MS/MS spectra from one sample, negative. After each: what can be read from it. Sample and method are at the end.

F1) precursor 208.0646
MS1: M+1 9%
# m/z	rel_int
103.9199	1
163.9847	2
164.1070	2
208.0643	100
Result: Ion formula probably C7H14NO4S-. This scan alone may not settle the call. RT 4.6 min. Energy setting: 25.

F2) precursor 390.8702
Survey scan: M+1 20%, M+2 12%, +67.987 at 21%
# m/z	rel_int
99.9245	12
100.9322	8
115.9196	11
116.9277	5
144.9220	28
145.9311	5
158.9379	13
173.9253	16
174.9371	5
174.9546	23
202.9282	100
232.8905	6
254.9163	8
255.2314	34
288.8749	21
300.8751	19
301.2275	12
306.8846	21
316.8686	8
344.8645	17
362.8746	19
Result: Reads as inorganic or metal-containing ion. RT 4.5 min. Energy setting: 25.

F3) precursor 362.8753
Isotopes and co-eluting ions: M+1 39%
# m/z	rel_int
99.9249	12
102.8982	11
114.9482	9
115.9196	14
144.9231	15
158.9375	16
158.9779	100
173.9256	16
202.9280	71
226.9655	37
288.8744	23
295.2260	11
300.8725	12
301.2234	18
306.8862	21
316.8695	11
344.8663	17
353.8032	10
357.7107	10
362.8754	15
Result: Reads as inorganic or metal-containing ion. RT 4.6 min. Energy setting: 25.

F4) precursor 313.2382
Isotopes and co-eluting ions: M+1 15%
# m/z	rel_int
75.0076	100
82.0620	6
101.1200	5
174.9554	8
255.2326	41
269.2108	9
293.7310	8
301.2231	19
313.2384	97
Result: Likely formula C18H34O4 ([M-H]-, ion C18H33O4-). RT 4.5 min. Energy setting: 25.

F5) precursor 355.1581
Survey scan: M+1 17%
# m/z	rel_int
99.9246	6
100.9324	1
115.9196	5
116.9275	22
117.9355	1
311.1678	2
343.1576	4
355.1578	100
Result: Likely iron adduct ion: FeC17H31O4-. RT 4.6 min. Energy setting: 25.

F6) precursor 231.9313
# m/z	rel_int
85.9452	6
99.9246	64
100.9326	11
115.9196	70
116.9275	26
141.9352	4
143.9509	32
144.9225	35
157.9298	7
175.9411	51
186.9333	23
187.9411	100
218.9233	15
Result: Reads as inorganic or metal-containing ion. RT 4.6 min. Energy setting: 25.

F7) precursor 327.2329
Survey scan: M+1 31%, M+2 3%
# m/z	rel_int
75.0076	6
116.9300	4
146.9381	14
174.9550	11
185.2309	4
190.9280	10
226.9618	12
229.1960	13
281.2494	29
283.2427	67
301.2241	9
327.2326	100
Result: The ion is C22H31O2-. May be an in-source fragment. RT 4.6 min. Energy setting: 25.

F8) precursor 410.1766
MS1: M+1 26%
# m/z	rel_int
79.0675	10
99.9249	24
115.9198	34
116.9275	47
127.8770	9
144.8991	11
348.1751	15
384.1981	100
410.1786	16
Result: Likely iron adduct ion: FeC17H37NO4Cl-. RT 4.6 min. Energy setting: 25.

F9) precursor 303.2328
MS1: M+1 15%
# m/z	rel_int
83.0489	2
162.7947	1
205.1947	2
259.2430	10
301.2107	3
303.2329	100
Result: Likely formula C20H32O2 ([M-H]-, ion C20H31O2-). RT 4.5 min. Energy setting: 25.
Assigned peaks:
- 303.2329 = C20H31O2- precursor
- 259.2430 = C19H31- loss of CO2

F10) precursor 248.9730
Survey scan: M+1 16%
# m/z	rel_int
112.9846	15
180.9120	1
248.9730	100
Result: Reads as inorganic or metal-containing ion. This scan alone may not settle the call. RT 4.5 min. Energy setting: 25.

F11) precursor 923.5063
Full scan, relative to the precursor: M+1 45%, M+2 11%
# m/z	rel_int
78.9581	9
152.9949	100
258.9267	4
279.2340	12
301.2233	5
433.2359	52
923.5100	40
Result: Ion formula probably C45H81O15P2-. This spectrum alone may not be enough to confirm it. RT 4.6 min. Energy setting: 25.
Assigned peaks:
- 923.5100 = C45H81O15P2- precursor
- 433.2359 = C21H38O7P-
- 152.9949 = C3H6O5P-
- 78.9581 = O3P-

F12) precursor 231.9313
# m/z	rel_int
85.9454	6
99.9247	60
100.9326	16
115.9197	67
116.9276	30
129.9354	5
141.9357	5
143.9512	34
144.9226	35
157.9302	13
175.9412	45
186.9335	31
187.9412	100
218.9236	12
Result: Reads as inorganic or metal-containing ion. RT 4.5 min. Energy setting: 25.

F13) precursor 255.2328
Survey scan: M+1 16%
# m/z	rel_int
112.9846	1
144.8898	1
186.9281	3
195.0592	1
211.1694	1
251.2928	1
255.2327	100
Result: Reads as inorganic or metal-containing ion. This scan alone may not settle the call. RT 4.5 min. Energy setting: 25.

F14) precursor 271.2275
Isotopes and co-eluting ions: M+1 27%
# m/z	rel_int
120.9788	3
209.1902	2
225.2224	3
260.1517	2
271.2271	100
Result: Ion formula probably C16H31O3-. RT 4.5 min. Energy setting: 25.
Assigned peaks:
- 271.2271 = C16H31O3- precursor
- 225.2224 = C15H29O- loss of CH2O2
- 209.1902 = C14H25O- loss of C2H6O2

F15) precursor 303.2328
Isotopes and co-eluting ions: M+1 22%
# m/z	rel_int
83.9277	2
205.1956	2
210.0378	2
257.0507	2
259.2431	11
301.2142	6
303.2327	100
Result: Likely formula C20H32O2 ([M-H]-, ion C20H31O2-). This scan alone may not settle the call. RT 4.6 min. Energy setting: 25.
Assigned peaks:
- 303.2327 = C20H31O2- precursor
- 259.2431 = C19H31- loss of CO2
- 205.1956 = C15H25- loss of C5H6O2

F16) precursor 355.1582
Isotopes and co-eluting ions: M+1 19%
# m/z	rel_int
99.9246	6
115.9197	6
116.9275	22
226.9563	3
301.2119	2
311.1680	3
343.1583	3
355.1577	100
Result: Likely iron adduct ion: FeC17H31O4-. RT 4.5 min. Energy setting: 25.

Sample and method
Instrument: Thermo Q Exactive Plus Orbitrap
Study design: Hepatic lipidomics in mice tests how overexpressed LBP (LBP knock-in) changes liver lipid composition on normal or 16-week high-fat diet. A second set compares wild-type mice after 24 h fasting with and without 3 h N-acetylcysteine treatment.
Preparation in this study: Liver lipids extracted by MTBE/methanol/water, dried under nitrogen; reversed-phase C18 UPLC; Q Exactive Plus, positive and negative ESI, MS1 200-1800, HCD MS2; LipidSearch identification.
Run type: pooled QC
Method: negative mode, reversed phase C18
This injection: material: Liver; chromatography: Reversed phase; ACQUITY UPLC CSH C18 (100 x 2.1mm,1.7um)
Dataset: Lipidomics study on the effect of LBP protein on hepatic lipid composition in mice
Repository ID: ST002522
